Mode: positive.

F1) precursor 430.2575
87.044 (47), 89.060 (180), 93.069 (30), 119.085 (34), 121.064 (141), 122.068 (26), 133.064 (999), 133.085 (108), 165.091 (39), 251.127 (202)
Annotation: Tentative composition C25H36NO5+. Estimated probability 0.66. RT = 5.1 min.
Assigned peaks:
- 251.127 C14H19O4+ loss of C11H17NO
- 133.064 C9H9O+
- 121.064 C8H9O+
- 87.044 C4H7O2+

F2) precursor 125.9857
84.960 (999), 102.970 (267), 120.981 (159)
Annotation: Probably not a sample metabolite as such: calcium adduct ion, CaC3H4NO2+. Estimated probability 0.65. RT = 5.4 min

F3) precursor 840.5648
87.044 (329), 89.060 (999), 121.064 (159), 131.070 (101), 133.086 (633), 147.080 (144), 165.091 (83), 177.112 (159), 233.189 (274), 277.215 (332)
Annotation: C42H82NO15+; most likely C42H78O15 as [M+NH4]+. No structure assigned. Estimated probability 0.74. RT = 5.2 min.
Chance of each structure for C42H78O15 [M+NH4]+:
- Triton X-100.14, CC(C)(C)CC(C)(C)c1ccc(OCCOCCOCCOCCOCCOCCOCCOCCOCCOCCOCCOCCOCCOCCO)cc1 (0.30)
- CCCCCCCCc1ccc(OCCOCCOCCOCCOCCOCCOCCOCCOCCOCCOCCOCCOCCOCCO)cc1 (0.15)
- none of these (0.55)
Assigned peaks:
- 277.215 C18H29O2+
- 233.189 C16H25O+
- 177.112 C8H17O4+
- 165.091 C10H13O2+
- 147.080 C10H11O+
- 133.086 C6H13O3+
- 131.070 C6H11O3+
- 121.064 C8H9O+
- 89.060 C4H9O2+
- 87.044 C4H7O2+

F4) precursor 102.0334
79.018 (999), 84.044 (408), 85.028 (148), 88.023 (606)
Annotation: No confident formula. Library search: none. RT = 5.0 min

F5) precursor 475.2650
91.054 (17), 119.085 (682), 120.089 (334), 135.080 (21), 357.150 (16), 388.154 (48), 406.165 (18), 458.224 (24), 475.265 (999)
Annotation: C25H40NaO7+; most likely C25H40O7 as [M+Na]+. No structure assigned. This ion alone may not settle the call. Estimated probability 0.78. RT = 5.0 min.
Assigned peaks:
- 475.265 C25H40NaO7+ (precursor)
- 119.085 C9H11+

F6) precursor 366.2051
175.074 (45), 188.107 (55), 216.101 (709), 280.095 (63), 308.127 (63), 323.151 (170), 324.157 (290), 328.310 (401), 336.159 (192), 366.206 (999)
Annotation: Tentative composition C23H28NO3+. Estimated probability 0.68. RT = 5.0 min.
Chance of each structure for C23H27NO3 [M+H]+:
- CCCCOc1ccccc1C1C2=C(CCCC2=O)N=C2CCCC(=O)C21 (0.22)
- CCCCOc1cc(C2=NCCCC2)cc(C)c1C(=O)Oc1ccccc1 (0.03)
- none of these (0.75)
Assigned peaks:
- 366.206 C23H28NO3+ (precursor)
- 336.159 C21H22NO3+ loss of C2H6
- 324.157 C20H22NO3+ loss of C3H6
- 323.151 C20H21NO3+•
- 308.127 C19H18NO3+ loss of C4H10
- 280.095 C17H14NO3+ loss of C6H14
- 216.101 C13H14NO2+ loss of C10H14O
- 188.107 C12H14NO+ loss of C11H14O2
- 175.074 C11H11O2+ loss of C12H17NO

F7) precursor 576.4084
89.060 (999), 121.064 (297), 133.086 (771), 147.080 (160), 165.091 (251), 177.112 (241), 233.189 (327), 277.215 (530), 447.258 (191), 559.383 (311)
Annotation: Tentatively Anapoe-X-114, CC(C)(C)CC(C)(C)c1ccc(OCCOCCOCCOCCOCCOCCOCCOCCO)cc1 (C30H54O9, [M+NH4]+). Estimated probability 0.53. RT = 5.3 min.
Chance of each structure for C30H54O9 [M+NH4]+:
- Anapoe-X-114, CC(C)(C)CC(C)(C)c1ccc(OCCOCCOCCOCCOCCOCCOCCOCCO)cc1 (0.53)
- CCCCCCCCc1ccc(OCCOCCOCCOCCOCCOCCOCCOCCO)cc1 (0.11)
- none of these (0.36)
Assigned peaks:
- 559.383 C30H55O9+ loss of NH3
- 447.258 C22H39O9+ loss of C8H19N
- 277.215 C18H29O2+
- 233.189 C16H25O+
- 177.112 C8H17O4+
- 165.091 C10H13O2+
- 147.080 C10H11O+
- 133.086 C6H13O3+
- 121.064 C8H9O+
- 89.060 C4H9O2+

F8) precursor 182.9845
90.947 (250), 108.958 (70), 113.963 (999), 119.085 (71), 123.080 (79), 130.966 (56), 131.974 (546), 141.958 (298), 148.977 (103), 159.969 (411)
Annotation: Likely inorganic or metal-containing ion. Estimated probability 0.80. RT = 5.4 min

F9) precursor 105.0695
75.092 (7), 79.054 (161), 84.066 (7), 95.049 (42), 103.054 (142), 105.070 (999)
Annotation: Ion formula C8H9+; adduct and structure open. RT = 5.1 min

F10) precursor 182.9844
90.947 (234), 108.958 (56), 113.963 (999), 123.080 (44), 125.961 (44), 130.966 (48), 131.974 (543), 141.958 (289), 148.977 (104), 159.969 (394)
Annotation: Likely inorganic or metal-containing ion. Estimated probability 0.80. RT = 5.0 min

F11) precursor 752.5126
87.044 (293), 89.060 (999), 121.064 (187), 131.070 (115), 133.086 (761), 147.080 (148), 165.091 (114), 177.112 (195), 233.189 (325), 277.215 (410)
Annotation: Tentatively CC(C)(C)CC(C)(C)c1ccc(OCCOCCOCCOCCOCCOCCOCCOCCOCCOCCOCCOCCO)cc1 (C38H70O13, [M+NH4]+). Class: Benzene and substituted derivatives. Estimated probability 0.59. RT = 5.2 min.
Chance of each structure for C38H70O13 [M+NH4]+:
- CC(C)(C)CC(C)(C)c1ccc(OCCOCCOCCOCCOCCOCCOCCOCCOCCOCCOCCOCCO)cc1 (0.59)
- CCCCCCCCc1ccc(OCCOCCOCCOCCOCCOCCOCCOCCOCCOCCOCCOCCO)cc1 (0.08)
- none of these (0.33)
Assigned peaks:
- 277.215 C18H29O2+
- 233.189 C16H25O+
- 177.112 C8H17O4+
- 165.091 C10H13O2+
- 147.080 C10H11O+
- 133.086 C6H13O3+
- 131.070 C6H11O3+
- 121.064 C8H9O+
- 89.060 C4H9O2+
- 87.044 C4H7O2+

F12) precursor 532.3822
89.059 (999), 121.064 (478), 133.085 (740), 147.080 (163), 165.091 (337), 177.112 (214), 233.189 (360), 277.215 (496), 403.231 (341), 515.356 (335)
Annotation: [M+NH4]+ of C28H50O8, probably CC(C)(C)CC(C)(C)c1ccc(OCCOCCOCCOCCOCCOCCOCCO)cc1. Class: Benzene and substituted derivatives. Estimated probability 0.75. RT = 5.3 min.
Chance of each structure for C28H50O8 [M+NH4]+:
- CC(C)(C)CC(C)(C)c1ccc(OCCOCCOCCOCCOCCOCCOCCO)cc1 (0.75)
- none of these (0.25)
Assigned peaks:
- 515.356 C28H51O8+ loss of NH3
- 403.231 C20H35O8+ from *c1ccc(OCCOCCOCCOCCOCCOCCOCCO)cc1
- 277.215 C18H29O2+ from *CCOCCOc1ccc(C(C)(C)CC(C)(C)C)cc1
- 233.189 C16H25O+ from *CCOc1ccc(C(C)(C)CC(C)(C)C)cc1
- 165.091 C10H13O2+
- 147.080 C10H11O+
- 121.064 C8H9O+

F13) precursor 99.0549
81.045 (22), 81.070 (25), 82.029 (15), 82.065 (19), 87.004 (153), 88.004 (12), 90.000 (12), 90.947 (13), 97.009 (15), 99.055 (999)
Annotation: C4H7N2O+; most likely C4H6N2O as [M+H]+. No structure assigned. RT = 4.8 min

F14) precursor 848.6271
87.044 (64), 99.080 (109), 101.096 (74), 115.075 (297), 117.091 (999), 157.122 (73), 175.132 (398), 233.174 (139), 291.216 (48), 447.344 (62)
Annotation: [M+NH4]+ of C42H86O15, probably CC(O)COC(C)COC(C)COC(C)COC(C)COC(C)COC(C)COC(C)COC(C)COC(C)COC(C)COC(C)COC(C)COC(C)CO. Class: Organooxygen compounds. Estimated probability 0.78. RT = 5.3 min.
Chance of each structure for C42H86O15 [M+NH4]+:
- CC(O)COC(C)COC(C)COC(C)COC(C)COC(C)COC(C)COC(C)COC(C)COC(C)COC(C)COC(C)COC(C)COC(C)CO (0.78)
- none of these (0.22)
Assigned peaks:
- 447.344 C28H47O4+
- 291.216 C15H31O5+
- 233.174 C12H25O4+
- 175.132 C9H19O3+
- 157.122 C9H17O2+
- 117.091 C6H13O2+
- 115.075 C6H11O2+
- 101.096 C6H13O+
- 99.080 C6H11O+
- 87.044 C4H7O2+

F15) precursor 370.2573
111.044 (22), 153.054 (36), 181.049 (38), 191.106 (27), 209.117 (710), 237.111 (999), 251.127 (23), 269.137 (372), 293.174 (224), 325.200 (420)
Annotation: Tentative composition C20H36NO5+. Estimated probability 0.58. RT = 4.9 min.
Assigned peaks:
- 325.200 C18H29O5+ loss of C2H7N
- 293.174 C17H25O4+ loss of C3H11NO
- 269.137 C14H21O5+ loss of C6H15N
- 209.117 C12H17O3+ loss of C8H19NO2

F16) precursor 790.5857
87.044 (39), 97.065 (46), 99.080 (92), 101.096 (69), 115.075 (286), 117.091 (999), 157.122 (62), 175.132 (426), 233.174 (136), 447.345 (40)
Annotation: [M+NH4]+ of C39H80O14, probably CC(O)COC(C)COC(C)COC(C)COC(C)COC(C)COC(C)COC(C)COC(C)COC(C)COC(C)COC(C)COC(C)CO. Class: Organooxygen compounds. Estimated probability 0.76. RT = 5.1 min.
Chance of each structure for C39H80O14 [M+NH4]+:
- CC(O)COC(C)COC(C)COC(C)COC(C)COC(C)COC(C)COC(C)COC(C)COC(C)COC(C)COC(C)COC(C)CO (0.76)
- none of these (0.24)
Assigned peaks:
- 233.174 C12H25O4+
- 175.132 C9H19O3+
- 157.122 C9H17O2+
- 117.091 C6H13O2+
- 115.075 C6H11O2+
- 101.096 C6H13O+
- 99.080 C6H11O+
- 97.065 C6H9O+

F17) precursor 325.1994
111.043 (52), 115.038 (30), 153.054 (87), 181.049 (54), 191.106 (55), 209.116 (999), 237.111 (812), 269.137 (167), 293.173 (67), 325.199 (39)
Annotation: C18H29O5+; most likely C18H28O5 as [M+H]+. No structure assigned. Estimated probability 0.84. RT = 4.9 min.
Assigned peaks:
- 325.199 C18H29O5+ (precursor)
- 293.173 C17H25O4+ loss of CH4O
- 269.137 C14H21O5+ loss of C4H8
- 237.111 C13H17O4+ loss of C5H12O
- 209.116 C12H17O3+ loss of C6H12O2
- 191.106 C12H15O2+ loss of C6H14O3
- 181.049 C9H9O4+ loss of C9H20O
- 153.054 C8H9O3+ loss of C10H20O2
- 111.043 C6H7O2+

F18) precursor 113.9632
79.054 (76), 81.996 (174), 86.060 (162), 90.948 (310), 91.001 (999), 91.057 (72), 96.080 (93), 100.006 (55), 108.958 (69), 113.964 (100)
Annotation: No confident formula. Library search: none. RT = 4.8 min

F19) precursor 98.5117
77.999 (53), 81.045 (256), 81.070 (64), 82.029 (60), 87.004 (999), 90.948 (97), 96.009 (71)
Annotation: No confident formula. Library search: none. RT = 5.1 min

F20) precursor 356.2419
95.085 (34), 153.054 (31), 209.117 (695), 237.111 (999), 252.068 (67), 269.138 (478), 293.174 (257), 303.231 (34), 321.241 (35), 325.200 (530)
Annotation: C19H34NO5+; most likely C19H30O5 as [M+NH4]+. No structure assigned. A better scan would help confirm this. Estimated probability 0.71. RT = 4.9 min.
Assigned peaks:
- 325.200 C18H29O5+ loss of CH5N
- 293.174 C17H25O4+ loss of C2H9NO
- 269.138 C14H21O5+ loss of C5H13N
- 209.117 C12H17O3+ loss of C7H17NO2

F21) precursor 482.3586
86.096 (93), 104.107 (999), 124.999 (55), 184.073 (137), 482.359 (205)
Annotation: Likely the lipid LPC O-16:0 (C24H52NO6P, [M+H]+). Estimated probability 0.84. RT = 5.2 min.
Assigned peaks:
- 482.359 C24H53NO6P+ (precursor)
- 184.073 C5H15NO4P+
- 124.999 C2H6O4P+
- 104.107 C5H14NO+
- 86.096 C5H12N+

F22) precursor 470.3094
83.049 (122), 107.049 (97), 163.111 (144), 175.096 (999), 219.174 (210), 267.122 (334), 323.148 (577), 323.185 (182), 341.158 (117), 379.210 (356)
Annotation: C25H44NO7+; most likely C25H40O7 as [M+NH4]+. No structure assigned. Estimated probability 0.84. RT = 5.0 min.
Chance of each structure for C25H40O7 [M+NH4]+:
- CCC(=O)OCC(CO)(CO)COC(=O)CCc1cc(C(C)(C)C)c(O)c(C(C)(C)C)c1 (in silico) (0.20)
- none of these (0.80)
Assigned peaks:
- 341.158 C17H25O7+ loss of C8H19N
- 323.185 C18H27O5+ loss of C7H17NO2
- 267.122 C14H19O5+
- 219.174 C15H23O+
- 175.096 C8H15O4+
- 163.111 C11H15O+
- 107.049 C7H7O+
- 83.049 C5H7O+

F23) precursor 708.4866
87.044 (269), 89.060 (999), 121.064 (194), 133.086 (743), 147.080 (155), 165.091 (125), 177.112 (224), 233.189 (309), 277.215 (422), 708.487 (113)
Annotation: Tentatively Octoxynol-11, CC(C)(C)CC(C)(C)c1ccc(OCCOCCOCCOCCOCCOCCOCCOCCOCCOCCOCCO)cc1 (C36H66O12, [M+NH4]+). Estimated probability 0.58. RT = 5.2 min.
Chance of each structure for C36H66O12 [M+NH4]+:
- Octoxynol-11, CC(C)(C)CC(C)(C)c1ccc(OCCOCCOCCOCCOCCOCCOCCOCCOCCOCCOCCO)cc1 (0.58)
- CCCCCCCCc1ccc(OCCOCCOCCOCCOCCOCCOCCOCCOCCOCCOCCO)cc1 (0.08)
- none of these (0.34)
Assigned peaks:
- 708.487 C36H70NO12+ (precursor)
- 277.215 C18H29O2+
- 233.189 C16H25O+
- 177.112 C8H17O4+
- 165.091 C10H13O2+
- 147.080 C10H11O+
- 133.086 C6H13O3+
- 121.064 C8H9O+
- 89.060 C4H9O2+
- 87.044 C4H7O2+

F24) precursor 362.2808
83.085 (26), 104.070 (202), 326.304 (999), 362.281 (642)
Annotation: Tentative composition C20H41ClNO2+. Estimated probability 0.62. RT = 5.0 min.
Chance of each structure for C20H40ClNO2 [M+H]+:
- CCCCCCCCCCCCCCC(Cl)C[N+](C)(C)CC(=O)[O-] (in silico) (0.15)
- none of these (0.85)
Assigned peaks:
- 362.281 C20H41ClNO2+ (precursor)
- 326.304 C20H40NO2+ loss of HCl
- 104.070 C4H10NO2+

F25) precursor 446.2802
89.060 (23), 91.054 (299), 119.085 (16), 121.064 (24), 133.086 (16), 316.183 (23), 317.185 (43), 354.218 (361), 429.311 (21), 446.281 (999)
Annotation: Tentatively Strepthonium A, CC(C)(C)CC(C)(C)c1ccc(OCCOCC[N+](C)(C)Cc2ccccc2)c(Cl)c1 (C27H41ClNO2, [M]+). Class: Benzene and substituted derivatives. Estimated probability 0.62. RT = 5.3 min.
Chance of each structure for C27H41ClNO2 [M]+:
- Strepthonium A, CC(C)(C)CC(C)(C)c1ccc(OCCOCC[N+](C)(C)Cc2ccccc2)c(Cl)c1 (0.62)
- none of these (0.38)
Assigned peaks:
- 446.281 C27H41ClNO2+ (precursor)
- 354.218 C20H33ClNO2+ loss of C7H8
- 316.183 C20H27ClN+ loss of C7H14O2
- 121.064 C8H9O+
- 119.085 C9H11+
- 91.054 C7H7+

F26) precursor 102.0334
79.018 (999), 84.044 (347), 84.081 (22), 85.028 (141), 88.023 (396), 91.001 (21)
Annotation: No confident formula. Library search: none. RT = 5.4 min

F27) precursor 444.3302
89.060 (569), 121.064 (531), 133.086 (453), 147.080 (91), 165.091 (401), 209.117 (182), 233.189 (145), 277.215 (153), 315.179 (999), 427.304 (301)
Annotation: [M+NH4]+ of C24H42O6, probably CC(C)(C)CC(C)(C)c1ccc(OCCOCCOCCOCCOCCO)cc1. Class: Benzene and substituted derivatives. Estimated probability 0.77. RT = 5.3 min.
Chance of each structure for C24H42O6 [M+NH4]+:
- CC(C)(C)CC(C)(C)c1ccc(OCCOCCOCCOCCOCCO)cc1 (0.77)
- none of these (0.23)
Assigned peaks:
- 427.304 C24H43O6+ loss of NH3
- 315.179 C16H27O6+ from *c1ccc(OCCOCCOCCOCCOCCO)cc1
- 233.189 C16H25O+ from *CCOc1ccc(C(C)(C)CC(C)(C)C)cc1
- 209.117 C12H17O3+
- 165.091 C10H13O2+
- 147.080 C10H11O+
- 121.064 C8H9O+

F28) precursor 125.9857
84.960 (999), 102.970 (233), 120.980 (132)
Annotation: Probably not a sample metabolite as such: calcium adduct ion, CaC3H4NO2+. Estimated probability 0.65. RT = 5.0 min

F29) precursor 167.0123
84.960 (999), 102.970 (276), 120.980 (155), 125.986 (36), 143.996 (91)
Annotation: Likely inorganic or metal-containing ion. Estimated probability 0.80. RT = 5.4 min

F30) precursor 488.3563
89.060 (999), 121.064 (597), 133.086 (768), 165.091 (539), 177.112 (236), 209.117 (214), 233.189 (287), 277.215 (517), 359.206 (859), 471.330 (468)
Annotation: [M+NH4]+ of C26H46O7, probably CC(C)(C)CC(C)(C)c1ccc(OCCOCCOCCOCCOCCOCCO)cc1. Class: Benzene and substituted derivatives. Estimated probability 0.78. RT = 5.3 min.
Chance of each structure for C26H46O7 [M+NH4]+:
- CC(C)(C)CC(C)(C)c1ccc(OCCOCCOCCOCCOCCOCCO)cc1 (0.78)
- none of these (0.22)
Assigned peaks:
- 471.330 C26H47O7+ loss of NH3
- 359.206 C18H31O7+ from *c1ccc(OCCOCCOCCOCCOCCOCCO)cc1
- 233.189 C16H25O+ from *CCOc1ccc(C(C)(C)CC(C)(C)C)cc1
- 209.117 C12H17O3+
- 165.091 C10H13O2+
- 121.064 C8H9O+

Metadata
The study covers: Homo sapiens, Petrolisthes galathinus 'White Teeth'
Instrument: Q Exactive
Study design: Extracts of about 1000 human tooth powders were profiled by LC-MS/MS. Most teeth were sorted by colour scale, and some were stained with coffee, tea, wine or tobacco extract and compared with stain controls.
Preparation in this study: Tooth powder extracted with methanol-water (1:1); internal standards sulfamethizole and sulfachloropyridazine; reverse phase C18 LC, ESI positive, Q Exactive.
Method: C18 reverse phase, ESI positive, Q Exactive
Extract: methanol-water (1:1)
Dataset: phase2 1000 teeth
